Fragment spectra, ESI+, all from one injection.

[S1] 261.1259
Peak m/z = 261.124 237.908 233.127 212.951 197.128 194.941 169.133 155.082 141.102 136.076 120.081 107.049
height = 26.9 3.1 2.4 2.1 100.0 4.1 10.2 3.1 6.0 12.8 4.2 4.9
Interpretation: Likely formula C14H16N2O3 ([M+H]+, ion C14H17N2O3+). Eluted at 2.6 min.

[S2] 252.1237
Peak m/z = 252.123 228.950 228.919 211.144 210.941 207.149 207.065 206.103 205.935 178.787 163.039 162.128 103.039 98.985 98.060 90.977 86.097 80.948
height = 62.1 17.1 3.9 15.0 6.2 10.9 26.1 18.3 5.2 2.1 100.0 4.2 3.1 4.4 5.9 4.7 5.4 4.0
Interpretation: Ion formula probably C13H18NO4+. Confidence 0.78. Eluted at 2.6 min.
Peak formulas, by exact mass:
- m/z 252.123 precursor
- m/z 207.065 C11H11O4+ loss of C2H7N
- m/z 163.039 C9H7O3+ loss of C4H11NO
- m/z 162.128 C11H16N+ loss of C2H2O4
- m/z 98.060 C5H8NO+
- m/z 86.097 C5H12N+

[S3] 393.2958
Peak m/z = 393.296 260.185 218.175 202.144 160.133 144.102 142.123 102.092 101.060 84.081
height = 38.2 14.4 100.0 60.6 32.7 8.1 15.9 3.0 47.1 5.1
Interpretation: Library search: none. Tentative formulas, best first: C19H41N2O6+, score 0.82. Assuming C19H41N2O6+: peaks explained: 260.185 C13H26NO4+, 218.175 C11H24NO3+, 202.144 C10H20NO3+, 160.133 C8H18NO2+, 144.102 C7H14NO2+, 142.123 C8H16NO+, 101.060 C5H9O2+, 84.081 C5H10N+. Eluted at 2.6 min.

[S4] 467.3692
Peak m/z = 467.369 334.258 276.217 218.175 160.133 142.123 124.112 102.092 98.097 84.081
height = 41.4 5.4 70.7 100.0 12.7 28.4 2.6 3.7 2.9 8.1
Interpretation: Ion formula probably C23H51N2O7+. Confidence 0.66. Eluted at 2.6 min.
Peak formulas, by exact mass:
- m/z 467.369 precursor
- m/z 334.258 C17H36NO5+
- m/z 276.217 C14H30NO4+
- m/z 218.175 C11H24NO3+
- m/z 160.133 C8H18NO2+
- m/z 142.123 C8H16NO+
- m/z 84.081 C5H10N+

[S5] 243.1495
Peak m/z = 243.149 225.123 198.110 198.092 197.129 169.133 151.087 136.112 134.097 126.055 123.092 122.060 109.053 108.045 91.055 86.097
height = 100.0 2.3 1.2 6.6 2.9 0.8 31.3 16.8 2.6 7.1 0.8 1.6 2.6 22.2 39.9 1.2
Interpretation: Ion formula probably C15H19N2O+. A better scan would help confirm this. Confidence 0.72. Eluted at 2.6 min.
Ranked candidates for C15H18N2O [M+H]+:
- Huperzine A, CC=C1C2C=C(C)CC1(N)c1ccc(O)nc1C2: 0.12
- something else: 0.88
Peak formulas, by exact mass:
- m/z 243.149 precursor
- m/z 198.092 C13H12NO+ loss of C2H7N
- m/z 151.087 C8H11N2O+ loss of C7H8
- m/z 136.112 C9H14N+
- m/z 134.097 C9H12N+
- m/z 108.045 C6H6NO+
- m/z 91.055 C7H7+

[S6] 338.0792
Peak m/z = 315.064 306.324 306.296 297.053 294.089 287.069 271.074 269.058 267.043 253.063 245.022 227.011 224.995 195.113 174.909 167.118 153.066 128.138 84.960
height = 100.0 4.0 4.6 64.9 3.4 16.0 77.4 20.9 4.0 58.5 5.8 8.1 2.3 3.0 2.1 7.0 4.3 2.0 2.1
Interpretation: Reads as iron adduct ion (FeC13H20N3O4+). A better scan would help confirm this. Confidence 0.74. Eluted at 2.6 min.

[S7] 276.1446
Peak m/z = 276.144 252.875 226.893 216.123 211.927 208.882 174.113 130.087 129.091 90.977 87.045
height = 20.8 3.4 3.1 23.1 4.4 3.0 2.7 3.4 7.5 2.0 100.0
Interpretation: [M+H]+ of C12H21NO6, probably 2-[bis(2-acetyloxyethyl)amino]ethyl acetate, CC(=O)OCCN(CCOC(C)=O)CCOC(C)=O. Class: Carboxylic acids and derivatives. Confidence 0.74. Eluted at 2.6 min.
Ranked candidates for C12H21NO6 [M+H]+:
- 2-[bis(2-acetyloxyethyl)amino]ethyl acetate, CC(=O)OCCN(CCOC(C)=O)CCOC(C)=O: 0.74
- something else: 0.26
Peak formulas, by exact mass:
- m/z 276.144 precursor
- m/z 216.123 C10H18NO4+ (*CCN(CCOC(C)=O)CCOC(C)=O)
- m/z 129.091 C7H13O2+
- m/z 87.045 C4H7O2+ (*CCOC(C)=O)

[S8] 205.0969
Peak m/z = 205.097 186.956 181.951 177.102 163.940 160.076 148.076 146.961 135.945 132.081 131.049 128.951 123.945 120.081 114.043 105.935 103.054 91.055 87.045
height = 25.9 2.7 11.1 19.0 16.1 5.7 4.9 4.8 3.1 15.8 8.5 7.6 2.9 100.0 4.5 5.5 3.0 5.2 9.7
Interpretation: Tentatively O=C1CNC(=O)C(Cc2ccccc2)N1 or a related isomer (C11H12N2O2, [M+H]+). Confidence 0.55. Eluted at 2.6 min.
Ranked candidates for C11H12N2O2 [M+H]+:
- O=C1CNC(=O)C(Cc2ccccc2)N1: 0.55
- 5-benzyl-1,3-diazinane-4,6-dione, O=C1NCNC(=O)C1Cc1ccccc1: 0.03
- something else: 0.42
Peak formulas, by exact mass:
- m/z 205.097 precursor
- m/z 177.102 C10H13N2O+ loss of CO
- m/z 160.076 C10H10NO+ loss of CH3NO
- m/z 148.076 C9H10NO+ loss of C2H3NO
- m/z 132.081 C9H10N+ loss of C2H3NO2
- m/z 131.049 C9H7O+ loss of C2H6N2O
- m/z 120.081 C8H10N+ loss of C3H3NO2
- m/z 91.055 C7H7+
- m/z 87.045 C4H7O2+

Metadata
Listed for the study as a whole: Streptomyces, Micromonospora, Actinomadura, Verrucosispora
Acquired on: Q Exactive
Preparation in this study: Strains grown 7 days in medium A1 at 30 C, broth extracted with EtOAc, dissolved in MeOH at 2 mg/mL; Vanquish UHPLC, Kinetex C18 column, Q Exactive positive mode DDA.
Medium: medium A1
Time: 7 days
Strain: PTE-011
Extract: ethyl acetate
Method: Q Exactive, C18, positive mode
Material: bacterial culture crude extract
Title: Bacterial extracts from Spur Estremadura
